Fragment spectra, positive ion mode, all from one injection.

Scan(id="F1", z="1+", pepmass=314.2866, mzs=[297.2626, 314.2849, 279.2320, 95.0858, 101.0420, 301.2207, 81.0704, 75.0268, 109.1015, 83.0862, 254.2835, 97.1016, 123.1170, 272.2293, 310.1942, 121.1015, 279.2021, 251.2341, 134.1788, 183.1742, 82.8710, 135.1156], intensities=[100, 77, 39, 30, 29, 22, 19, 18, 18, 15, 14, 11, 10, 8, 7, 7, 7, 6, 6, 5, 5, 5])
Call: Fragments with one fitting formula: 109.1015 C8H13+, 97.1016 C7H13+, 95.0858 C7H11+, 83.0862 C6H11+, 81.0704 C6H9+. Observed at 5.6 min. Collision energy 25.

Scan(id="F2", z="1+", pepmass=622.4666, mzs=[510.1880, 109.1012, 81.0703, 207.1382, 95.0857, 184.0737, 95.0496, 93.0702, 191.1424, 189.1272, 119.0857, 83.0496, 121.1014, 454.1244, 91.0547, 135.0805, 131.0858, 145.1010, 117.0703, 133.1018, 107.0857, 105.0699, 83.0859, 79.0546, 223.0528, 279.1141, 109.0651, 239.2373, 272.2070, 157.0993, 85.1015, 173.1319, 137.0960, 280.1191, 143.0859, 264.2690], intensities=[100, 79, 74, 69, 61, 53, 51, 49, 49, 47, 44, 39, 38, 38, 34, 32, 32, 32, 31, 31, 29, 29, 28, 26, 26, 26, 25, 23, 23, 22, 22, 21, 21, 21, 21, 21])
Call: Fragments with one fitting formula: 145.1010 C11H13+, 143.0859 C11H11+, 133.1018 C10H13+, 131.0858 C10H11+, 121.1014 C9H13+, 119.0857 C9H11+, 117.0703 C9H9+, 109.1012 C8H13+, 109.0651 C7H9O+, 107.0857 C8H11+, 105.0699 C8H9+, 95.0857 C7H11+, 95.0496 C6H7O+, 93.0702 C7H9+, 91.0547 C7H7+, 85.1015 C6H13+, 83.0859 C6H11+, 83.0496 C5H7O+, 81.0703 C6H9+, 79.0546 C6H7+. Possible markers: 91.0547 (benzyl or tropylium). Observed at 5.8 min. Collision energy 25.

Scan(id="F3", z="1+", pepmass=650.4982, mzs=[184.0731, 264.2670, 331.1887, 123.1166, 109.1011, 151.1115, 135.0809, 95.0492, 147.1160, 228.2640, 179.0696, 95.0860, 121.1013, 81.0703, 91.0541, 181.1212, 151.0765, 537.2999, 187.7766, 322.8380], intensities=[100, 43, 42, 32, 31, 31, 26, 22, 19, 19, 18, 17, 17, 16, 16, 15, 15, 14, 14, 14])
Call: Fragments with one fitting formula: 135.0809 C9H11O+, 123.1166 C9H15+, 121.1013 C9H13+, 109.1011 C8H13+, 95.0860 C7H11+, 91.0541 C7H7+, 81.0703 C6H9+. Possible markers: 91.0541 (benzyl or tropylium). Observed at 6.3 min. Collision energy 25.

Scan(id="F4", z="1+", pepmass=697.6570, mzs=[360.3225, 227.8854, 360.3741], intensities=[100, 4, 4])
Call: Ion formula C44H86N2NaO2+; adduct and structure open. This ion alone may not settle the call. Observed at 5.8 min. Collision energy 25.

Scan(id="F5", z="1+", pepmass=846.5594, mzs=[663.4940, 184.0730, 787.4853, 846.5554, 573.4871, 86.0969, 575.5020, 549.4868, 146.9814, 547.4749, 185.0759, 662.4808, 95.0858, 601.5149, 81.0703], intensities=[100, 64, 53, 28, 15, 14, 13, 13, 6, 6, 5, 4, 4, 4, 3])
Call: Probably PC 38:5;O, C46H82NO9P, as [M+Na]+. Confidence 0.81. Observed at 6.0 min. Collision energy 25.
Fragment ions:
  846.5554: C46H82NNaO9P+ precursor
  547.4749: C35H63O4+
  146.9814: C2H5NaO4P+
  86.0969: C5H12N+

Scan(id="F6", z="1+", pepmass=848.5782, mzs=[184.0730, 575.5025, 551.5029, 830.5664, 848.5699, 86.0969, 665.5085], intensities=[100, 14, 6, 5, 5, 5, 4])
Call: Likely formula C48H82NO9P ([M+H]+, ion C48H83NO9P+). Likely class: Glycerophospholipids. Confidence 0.89. Observed at 6.5 min. Collision energy 25.
Fragment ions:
  665.5085: C43H70O3P+ (C5H13NO6 lost)
  575.5025: C37H67O4+
  551.5029: C35H67O4+
  184.0730: C5H15NO4P+
  86.0969: C5H12N+

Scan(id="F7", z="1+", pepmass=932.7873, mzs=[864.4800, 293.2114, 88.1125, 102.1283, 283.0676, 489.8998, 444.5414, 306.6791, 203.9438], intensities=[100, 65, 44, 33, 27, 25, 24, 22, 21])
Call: Fragments with one fitting formula: 102.1283 C6H16N+, 88.1125 C5H14N+. Observed at 6.2 min. Collision energy 25.

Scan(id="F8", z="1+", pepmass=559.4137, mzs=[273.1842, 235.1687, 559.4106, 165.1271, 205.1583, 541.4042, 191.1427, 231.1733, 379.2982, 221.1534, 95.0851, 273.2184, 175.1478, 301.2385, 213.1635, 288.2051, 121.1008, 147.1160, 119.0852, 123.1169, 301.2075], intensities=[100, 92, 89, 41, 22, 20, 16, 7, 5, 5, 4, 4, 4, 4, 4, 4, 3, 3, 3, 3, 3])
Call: Precursor loses H2O to 541.4042. Tentative formulas, best first: C30H59N2O5S+ (score 0.13, explains 93%). Observed at 6.5 min. Collision energy 25.

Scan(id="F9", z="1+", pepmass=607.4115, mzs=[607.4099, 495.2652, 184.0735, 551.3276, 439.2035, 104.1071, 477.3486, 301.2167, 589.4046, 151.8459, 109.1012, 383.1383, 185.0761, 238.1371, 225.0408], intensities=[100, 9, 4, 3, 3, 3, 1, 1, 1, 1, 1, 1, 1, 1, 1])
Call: Precursor loses H2O to 589.4046. Fragments with one fitting formula: 109.1012 C8H13+, 104.1071 C5H14NO+. Possible markers: 104.1071 (choline). Observed at 5.7 min. Collision energy 25.

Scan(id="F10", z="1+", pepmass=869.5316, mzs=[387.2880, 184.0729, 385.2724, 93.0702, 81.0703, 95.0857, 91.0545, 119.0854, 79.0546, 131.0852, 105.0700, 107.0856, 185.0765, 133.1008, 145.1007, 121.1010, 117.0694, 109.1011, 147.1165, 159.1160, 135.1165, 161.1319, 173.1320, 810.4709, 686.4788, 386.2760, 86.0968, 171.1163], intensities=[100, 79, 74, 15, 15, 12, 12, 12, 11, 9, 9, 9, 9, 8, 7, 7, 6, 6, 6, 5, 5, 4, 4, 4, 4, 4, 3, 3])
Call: Fragments with one fitting formula: 147.1165 C11H15+, 145.1007 C11H13+, 133.1008 C10H13+, 131.0852 C10H11+, 121.1010 C9H13+, 119.0854 C9H11+, 117.0694 C9H9+, 109.1011 C8H13+, 107.0856 C8H11+, 105.0700 C8H9+, 95.0857 C7H11+, 93.0702 C7H9+, 91.0545 C7H7+, 81.0703 C6H9+, 79.0546 C6H7+. Observed at 6.0 min. Collision energy 25.

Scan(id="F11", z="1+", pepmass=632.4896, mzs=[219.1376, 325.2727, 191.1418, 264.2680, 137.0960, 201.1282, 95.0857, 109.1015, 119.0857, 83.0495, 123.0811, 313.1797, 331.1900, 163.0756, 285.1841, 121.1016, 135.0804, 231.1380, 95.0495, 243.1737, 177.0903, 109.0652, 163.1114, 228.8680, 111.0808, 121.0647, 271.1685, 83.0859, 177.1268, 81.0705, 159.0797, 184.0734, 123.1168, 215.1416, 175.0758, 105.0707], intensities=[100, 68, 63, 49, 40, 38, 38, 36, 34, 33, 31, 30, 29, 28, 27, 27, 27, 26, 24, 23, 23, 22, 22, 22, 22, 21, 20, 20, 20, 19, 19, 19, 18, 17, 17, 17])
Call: Fragments with one fitting formula: 123.1168 C9H15+, 123.0811 C8H11O+, 121.1016 C9H13+, 119.0857 C9H11+, 111.0808 C7H11O+, 109.1015 C8H13+, 109.0652 C7H9O+, 105.0707 C8H9+, 95.0857 C7H11+, 95.0495 C6H7O+, 83.0859 C6H11+, 83.0495 C5H7O+, 81.0705 C6H9+. Observed at 6.6 min. Collision energy 25.

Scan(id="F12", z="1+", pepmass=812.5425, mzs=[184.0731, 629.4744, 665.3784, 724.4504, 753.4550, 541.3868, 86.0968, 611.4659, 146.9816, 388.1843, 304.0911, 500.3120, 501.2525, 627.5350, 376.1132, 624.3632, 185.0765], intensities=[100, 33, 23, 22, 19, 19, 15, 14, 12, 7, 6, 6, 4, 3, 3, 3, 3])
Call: Ion formula probably C42H80NNaO10P+. Likely class: Glycerophospholipids. This ion alone may not settle the call. Confidence 0.86. Observed at 5.6 min. Collision energy 25.
Fragment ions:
  724.4504: C37H68NNaO9P+ (C5H12O lost)
  500.3120: C24H48NNaO6P+
  146.9816: C2H5NaO4P+
  86.0968: C5H12N+

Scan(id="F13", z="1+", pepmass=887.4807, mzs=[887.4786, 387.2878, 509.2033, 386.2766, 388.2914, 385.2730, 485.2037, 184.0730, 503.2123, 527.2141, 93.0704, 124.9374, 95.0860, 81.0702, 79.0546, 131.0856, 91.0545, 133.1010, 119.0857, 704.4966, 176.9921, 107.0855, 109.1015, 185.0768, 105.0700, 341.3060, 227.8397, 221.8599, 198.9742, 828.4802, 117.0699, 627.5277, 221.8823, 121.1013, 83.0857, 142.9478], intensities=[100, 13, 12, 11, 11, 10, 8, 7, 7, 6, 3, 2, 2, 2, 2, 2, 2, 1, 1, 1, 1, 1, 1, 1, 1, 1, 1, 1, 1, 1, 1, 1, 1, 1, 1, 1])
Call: Fragments with one fitting formula: 133.1010 C10H13+, 131.0856 C10H11+, 121.1013 C9H13+, 119.0857 C9H11+, 117.0699 C9H9+, 109.1015 C8H13+, 107.0855 C8H11+, 105.0700 C8H9+, 95.0860 C7H11+, 93.0704 C7H9+, 91.0545 C7H7+, 83.0857 C6H11+, 81.0702 C6H9+, 79.0546 C6H7+. Observed at 5.9 min. Collision energy 25.

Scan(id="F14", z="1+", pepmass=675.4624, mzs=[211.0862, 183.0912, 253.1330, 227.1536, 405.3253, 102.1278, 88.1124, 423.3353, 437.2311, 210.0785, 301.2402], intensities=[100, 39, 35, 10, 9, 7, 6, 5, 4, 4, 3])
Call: Fragments with one fitting formula: 102.1278 C6H16N+, 88.1124 C5H14N+. Observed at 6.5 min. Collision energy 25.

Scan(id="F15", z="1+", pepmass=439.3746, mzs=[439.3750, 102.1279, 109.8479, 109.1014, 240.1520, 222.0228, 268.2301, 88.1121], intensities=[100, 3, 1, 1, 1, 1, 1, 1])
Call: Fragments with one fitting formula: 109.1014 C8H13+, 102.1279 C6H16N+, 88.1121 C5H14N+. Observed at 6.5 min. Collision energy 25.

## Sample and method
Species: Mus musculus
Mass spectrometer: Thermo Q Exactive Plus Orbitrap
Study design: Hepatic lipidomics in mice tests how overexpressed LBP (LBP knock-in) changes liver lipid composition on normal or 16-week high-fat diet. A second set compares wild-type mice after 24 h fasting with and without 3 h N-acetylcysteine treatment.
Sample: material: liver; time: 3 h NAC; genotype: wild type; treatment: 24 h fasting then N-acetylcysteine; method: positive mode, reversed phase C18
Data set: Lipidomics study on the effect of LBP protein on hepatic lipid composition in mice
